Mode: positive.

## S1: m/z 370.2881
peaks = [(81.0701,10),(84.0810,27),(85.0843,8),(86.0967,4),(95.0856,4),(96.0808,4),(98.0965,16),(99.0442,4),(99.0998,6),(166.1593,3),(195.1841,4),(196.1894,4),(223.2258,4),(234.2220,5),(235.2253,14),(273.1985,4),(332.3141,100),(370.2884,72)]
Low-mass fragments fit 98.0965 C6H12N+, 84.0810 C5H10N+, 81.0701 C6H9+. Commonly read as 84.0810 (lysine or pipecolate immonium), though other structures fit. Observed at 9.8 min.

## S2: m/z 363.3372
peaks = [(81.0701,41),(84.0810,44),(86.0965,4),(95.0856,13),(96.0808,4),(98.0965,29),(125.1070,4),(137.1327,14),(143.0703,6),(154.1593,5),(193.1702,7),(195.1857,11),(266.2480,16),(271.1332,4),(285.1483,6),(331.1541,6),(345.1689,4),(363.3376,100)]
Low-mass fragments fit 154.1593 C10H20N+, 143.0703 C7H11O3+, 137.1327 C10H17+, 125.1070 C7H13N2+, 98.0965 C6H12N+, 96.0808 C6H10N+, 95.0856 C7H11+, 86.0965 C5H12N+, 84.0810 C5H10N+, 81.0701 C6H9+. Commonly read as 84.0810 (lysine or pipecolate immonium), though other structures fit. Observed at 9.0 min.

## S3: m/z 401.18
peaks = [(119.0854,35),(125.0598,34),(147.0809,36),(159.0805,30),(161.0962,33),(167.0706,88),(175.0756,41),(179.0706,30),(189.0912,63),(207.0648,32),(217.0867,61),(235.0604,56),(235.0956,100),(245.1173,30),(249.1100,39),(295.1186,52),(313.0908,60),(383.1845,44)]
Low-mass fragments fit 167.0706 C9H11O3+, 125.0598 C7H9O2+, 119.0854 C9H11+. Observed at 7.6 min.

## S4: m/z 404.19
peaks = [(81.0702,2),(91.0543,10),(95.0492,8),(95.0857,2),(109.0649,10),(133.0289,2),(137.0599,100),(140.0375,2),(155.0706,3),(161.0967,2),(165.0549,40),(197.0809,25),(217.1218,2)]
Low-mass fragments fit 109.0649 C7H9O+, 95.0492 C6H7O+, 91.0543 C7H7+. Observed at 8.8 min.

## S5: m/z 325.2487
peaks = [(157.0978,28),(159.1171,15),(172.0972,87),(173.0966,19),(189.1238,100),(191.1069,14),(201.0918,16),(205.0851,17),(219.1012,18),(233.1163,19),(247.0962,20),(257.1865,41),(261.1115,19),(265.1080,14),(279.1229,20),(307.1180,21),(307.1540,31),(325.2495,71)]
Low-mass fragments fit 172.0972 C8H14NO3+, 159.1171 C12H15+. Observed at 5.3 min.

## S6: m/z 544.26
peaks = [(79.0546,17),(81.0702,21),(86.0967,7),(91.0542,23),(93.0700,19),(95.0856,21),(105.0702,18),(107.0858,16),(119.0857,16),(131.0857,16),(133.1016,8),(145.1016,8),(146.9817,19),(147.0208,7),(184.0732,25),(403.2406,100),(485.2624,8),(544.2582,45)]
Low-mass fragments fit 133.1016 C10H13+, 131.0857 C10H11+, 119.0857 C9H11+, 107.0858 C8H11+, 105.0702 C8H9+, 95.0856 C7H11+, 93.0700 C7H9+, 91.0542 C7H7+, 86.0967 C5H12N+, 81.0702 C6H9+, 79.0546 C6H7+. Commonly read as 91.0542 (benzyl or tropylium), though other structures fit. Observed at 10.3 min.

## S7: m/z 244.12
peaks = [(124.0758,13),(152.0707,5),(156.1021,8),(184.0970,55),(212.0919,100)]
Low-mass fragments fit 156.1021 C8H14NO2+, 152.0707 C8H10NO2+, 124.0758 C7H10NO+. Observed at 4.7 min.

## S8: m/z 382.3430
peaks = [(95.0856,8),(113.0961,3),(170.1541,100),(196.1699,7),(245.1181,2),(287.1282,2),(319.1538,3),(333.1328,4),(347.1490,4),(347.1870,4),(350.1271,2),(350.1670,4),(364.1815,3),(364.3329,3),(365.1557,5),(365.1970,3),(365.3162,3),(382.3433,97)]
Low-mass fragments fit 170.1541 C10H20NO+, 95.0856 C7H11+. Observed at 7.4 min.

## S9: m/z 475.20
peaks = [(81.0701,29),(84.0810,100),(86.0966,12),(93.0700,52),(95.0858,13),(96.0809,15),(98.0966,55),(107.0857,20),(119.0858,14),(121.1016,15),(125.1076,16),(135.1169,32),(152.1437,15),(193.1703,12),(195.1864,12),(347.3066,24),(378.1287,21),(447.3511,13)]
Low-mass fragments fit 152.1437 C10H18N+, 135.1169 C10H15+, 125.1076 C7H13N2+, 121.1016 C9H13+, 119.0858 C9H11+, 107.0857 C8H11+, 98.0966 C6H12N+, 96.0809 C6H10N+, 95.0858 C7H11+, 93.0700 C7H9+, 86.0966 C5H12N+, 84.0810 C5H10N+, 81.0701 C6H9+. Commonly read as 84.0810 (lysine or pipecolate immonium), though other structures fit. Observed at 8.7 min.

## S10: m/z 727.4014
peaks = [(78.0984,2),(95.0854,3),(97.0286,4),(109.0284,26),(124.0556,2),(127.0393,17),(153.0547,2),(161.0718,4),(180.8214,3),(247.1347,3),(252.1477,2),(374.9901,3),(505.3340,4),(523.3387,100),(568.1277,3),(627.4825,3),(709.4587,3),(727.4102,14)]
Low-mass fragments fit 127.0393 C6H7O3+, 109.0284 C6H5O2+. Observed at 9.1 min.

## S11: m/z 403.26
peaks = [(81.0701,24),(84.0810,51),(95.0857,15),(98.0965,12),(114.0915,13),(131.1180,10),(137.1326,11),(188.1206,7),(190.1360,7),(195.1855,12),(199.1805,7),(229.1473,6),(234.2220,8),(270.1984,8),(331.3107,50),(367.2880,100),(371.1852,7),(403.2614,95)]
Low-mass fragments fit 137.1326 C10H17+, 131.1180 C6H15N2O+, 114.0915 C6H12NO+, 98.0965 C6H12N+, 95.0857 C7H11+, 84.0810 C5H10N+, 81.0701 C6H9+. Commonly read as 84.0810 (lysine or pipecolate immonium), though other structures fit. Observed at 9.8 min.

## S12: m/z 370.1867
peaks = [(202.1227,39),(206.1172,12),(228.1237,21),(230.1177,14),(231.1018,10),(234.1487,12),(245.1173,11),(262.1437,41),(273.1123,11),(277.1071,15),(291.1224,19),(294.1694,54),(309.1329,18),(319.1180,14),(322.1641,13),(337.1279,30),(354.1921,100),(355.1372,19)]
No confident match or formula. Observed at 4.8 min.

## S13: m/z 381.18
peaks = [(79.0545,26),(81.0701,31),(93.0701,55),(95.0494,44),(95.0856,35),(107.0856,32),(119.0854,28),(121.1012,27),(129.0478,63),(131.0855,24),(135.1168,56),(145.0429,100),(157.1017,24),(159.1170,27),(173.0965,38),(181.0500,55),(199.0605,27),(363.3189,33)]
Low-mass fragments fit 159.1170 C12H15+, 135.1168 C10H15+, 131.0855 C10H11+, 121.1012 C9H13+, 119.0854 C9H11+, 107.0856 C8H11+, 95.0856 C7H11+, 95.0494 C6H7O+, 93.0701 C7H9+, 81.0701 C6H9+, 79.0545 C6H7+. Observed at 10.8 min.

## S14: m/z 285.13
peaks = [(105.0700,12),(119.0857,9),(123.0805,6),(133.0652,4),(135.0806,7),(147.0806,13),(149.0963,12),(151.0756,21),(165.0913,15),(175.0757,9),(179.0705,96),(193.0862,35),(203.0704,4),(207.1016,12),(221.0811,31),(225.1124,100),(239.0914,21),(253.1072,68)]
Low-mass fragments fit 149.0963 C10H13O+, 135.0806 C9H11O+, 123.0805 C8H11O+, 119.0857 C9H11+, 105.0700 C8H9+. Observed at 7.1 min.

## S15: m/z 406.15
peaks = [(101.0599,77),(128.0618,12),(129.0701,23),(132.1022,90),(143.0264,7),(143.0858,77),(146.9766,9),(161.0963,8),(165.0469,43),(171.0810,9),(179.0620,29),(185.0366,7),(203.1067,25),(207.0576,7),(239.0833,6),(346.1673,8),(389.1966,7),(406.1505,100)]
Low-mass fragments fit 143.0858 C11H11+, 132.1022 C6H14NO2+, 129.0701 C10H9+, 101.0599 C5H9O2+. Observed at 7.9 min.

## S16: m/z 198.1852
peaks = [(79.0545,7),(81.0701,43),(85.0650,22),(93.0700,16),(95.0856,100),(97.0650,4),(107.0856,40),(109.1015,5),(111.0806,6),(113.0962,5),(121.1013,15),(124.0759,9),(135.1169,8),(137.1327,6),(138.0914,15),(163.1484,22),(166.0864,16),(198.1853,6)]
Low-mass fragments fit 137.1327 C10H17+, 113.0962 C7H13O+, 111.0806 C7H11O+, 95.0856 C7H11+, 85.0650 C5H9O+, 81.0701 C6H9+. Observed at 4.6 min.

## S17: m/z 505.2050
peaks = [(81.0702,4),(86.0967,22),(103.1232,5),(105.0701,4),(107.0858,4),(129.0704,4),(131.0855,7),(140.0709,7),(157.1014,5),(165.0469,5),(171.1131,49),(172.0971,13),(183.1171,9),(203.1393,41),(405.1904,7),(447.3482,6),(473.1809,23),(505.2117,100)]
Low-mass fragments fit 172.0971 C8H14NO3+, 171.1131 C8H15N2O2+, 140.0709 C7H10NO2+, 131.0855 C10H11+, 129.0704 C10H9+, 107.0858 C8H11+, 105.0701 C8H9+, 103.1232 C5H15N2+, 86.0967 C5H12N+, 81.0702 C6H9+. Commonly read as 86.0967 (leucine or isoleucine immonium), though other structures fit. Observed at 7.5 min.

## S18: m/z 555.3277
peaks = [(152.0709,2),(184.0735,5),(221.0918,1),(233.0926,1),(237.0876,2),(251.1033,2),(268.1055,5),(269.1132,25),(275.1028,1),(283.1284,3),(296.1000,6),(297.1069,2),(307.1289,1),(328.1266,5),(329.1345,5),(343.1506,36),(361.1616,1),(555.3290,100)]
Best ion formula, uncertain: C29H49NO7P+. The selected precursor is its M+1 isotope peak. Observed at 9.8 min.

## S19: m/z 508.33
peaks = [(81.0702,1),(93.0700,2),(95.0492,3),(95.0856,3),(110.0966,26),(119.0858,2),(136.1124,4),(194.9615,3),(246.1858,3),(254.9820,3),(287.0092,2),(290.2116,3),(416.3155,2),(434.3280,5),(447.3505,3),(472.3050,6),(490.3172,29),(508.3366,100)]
Low-mass fragments fit 136.1124 C9H14N+, 119.0858 C9H11+, 110.0966 C7H12N+, 95.0856 C7H11+, 95.0492 C6H7O+, 93.0700 C7H9+. Observed at 6.2 min.

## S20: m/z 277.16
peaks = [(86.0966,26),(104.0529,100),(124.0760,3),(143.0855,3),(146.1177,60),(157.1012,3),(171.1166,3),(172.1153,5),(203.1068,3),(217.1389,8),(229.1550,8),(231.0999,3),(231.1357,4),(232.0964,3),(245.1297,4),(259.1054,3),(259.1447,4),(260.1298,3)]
Low-mass fragments fit 146.1177 C7H16NO2+, 86.0966 C5H12N+. Commonly read as 86.0966 (leucine or isoleucine immonium), though other structures fit. Observed at 4.7 min.

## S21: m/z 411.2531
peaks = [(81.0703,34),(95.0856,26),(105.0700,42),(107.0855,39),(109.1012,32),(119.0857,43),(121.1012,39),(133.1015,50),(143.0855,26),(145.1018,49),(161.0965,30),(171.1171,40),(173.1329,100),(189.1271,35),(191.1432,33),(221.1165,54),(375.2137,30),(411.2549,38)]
Low-mass fragments fit 173.1329 C13H17+, 171.1171 C13H15+, 143.0855 C11H11+, 133.1015 C10H13+, 121.1012 C9H13+, 119.0857 C9H11+, 109.1012 C8H13+, 107.0855 C8H11+, 105.0700 C8H9+, 95.0856 C7H11+, 81.0703 C6H9+. Observed at 10.5 min.

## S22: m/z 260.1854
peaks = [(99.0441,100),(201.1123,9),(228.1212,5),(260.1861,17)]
Low-mass fragments fit 99.0441 C5H7O2+. Observed at 4.4 min.

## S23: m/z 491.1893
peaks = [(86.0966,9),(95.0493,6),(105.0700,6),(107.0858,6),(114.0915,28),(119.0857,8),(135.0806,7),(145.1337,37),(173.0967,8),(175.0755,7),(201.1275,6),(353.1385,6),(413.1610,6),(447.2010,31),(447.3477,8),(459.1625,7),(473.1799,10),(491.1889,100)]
Low-mass fragments fit 145.1337 C7H17N2O+, 135.0806 C9H11O+, 119.0857 C9H11+, 114.0915 C6H12NO+, 107.0858 C8H11+, 105.0700 C8H9+, 95.0493 C6H7O+, 86.0966 C5H12N+. Commonly read as 86.0966 (leucine or isoleucine immonium), though other structures fit. Observed at 7.2 min.

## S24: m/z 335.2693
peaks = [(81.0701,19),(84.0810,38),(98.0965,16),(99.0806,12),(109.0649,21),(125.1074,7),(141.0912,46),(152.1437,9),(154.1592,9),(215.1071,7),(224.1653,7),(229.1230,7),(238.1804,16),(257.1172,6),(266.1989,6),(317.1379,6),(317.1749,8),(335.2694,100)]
Low-mass fragments fit 154.1592 C10H20N+, 152.1437 C10H18N+, 141.0912 C8H13O2+, 125.1074 C7H13N2+, 109.0649 C7H9O+, 99.0806 C6H11O+, 98.0965 C6H12N+, 84.0810 C5H10N+, 81.0701 C6H9+. Commonly read as 84.0810 (lysine or pipecolate immonium), though other structures fit. Observed at 7.3 min.

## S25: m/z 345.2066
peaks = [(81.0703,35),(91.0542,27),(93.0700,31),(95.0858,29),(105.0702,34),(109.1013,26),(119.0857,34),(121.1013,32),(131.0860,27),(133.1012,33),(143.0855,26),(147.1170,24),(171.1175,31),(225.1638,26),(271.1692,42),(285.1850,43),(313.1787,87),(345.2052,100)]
Low-mass fragments fit 171.1175 C13H15+, 147.1170 C11H15+, 143.0855 C11H11+, 133.1012 C10H13+, 131.0860 C10H11+, 121.1013 C9H13+, 119.0857 C9H11+, 109.1013 C8H13+, 105.0702 C8H9+, 95.0858 C7H11+, 93.0700 C7H9+, 91.0542 C7H7+, 81.0703 C6H9+. Commonly read as 91.0542 (benzyl or tropylium), though other structures fit. Observed at 10.6 min.

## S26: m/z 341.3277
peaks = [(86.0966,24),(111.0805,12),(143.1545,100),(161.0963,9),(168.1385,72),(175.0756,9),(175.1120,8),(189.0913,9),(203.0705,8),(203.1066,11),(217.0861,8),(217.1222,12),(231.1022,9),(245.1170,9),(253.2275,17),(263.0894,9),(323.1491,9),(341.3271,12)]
Low-mass fragments fit 168.1385 C10H18NO+, 143.1545 C8H19N2+, 111.0805 C7H11O+, 86.0966 C5H12N+. Commonly read as 86.0966 (leucine or isoleucine immonium), though other structures fit. Observed at 5.7 min.

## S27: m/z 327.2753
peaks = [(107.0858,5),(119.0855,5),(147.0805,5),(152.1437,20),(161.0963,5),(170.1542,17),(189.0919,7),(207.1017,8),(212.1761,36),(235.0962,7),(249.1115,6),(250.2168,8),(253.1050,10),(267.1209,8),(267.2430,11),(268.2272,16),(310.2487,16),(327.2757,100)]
Low-mass fragments fit 170.1542 C10H20NO+, 152.1437 C10H18N+, 119.0855 C9H11+, 107.0858 C8H11+. Observed at 7.1 min.

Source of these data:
Source given for the study: environmental samples
Instrument: Q Exactive
Extract: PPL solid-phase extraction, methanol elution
Material: seawater dissolved organic matter
Method: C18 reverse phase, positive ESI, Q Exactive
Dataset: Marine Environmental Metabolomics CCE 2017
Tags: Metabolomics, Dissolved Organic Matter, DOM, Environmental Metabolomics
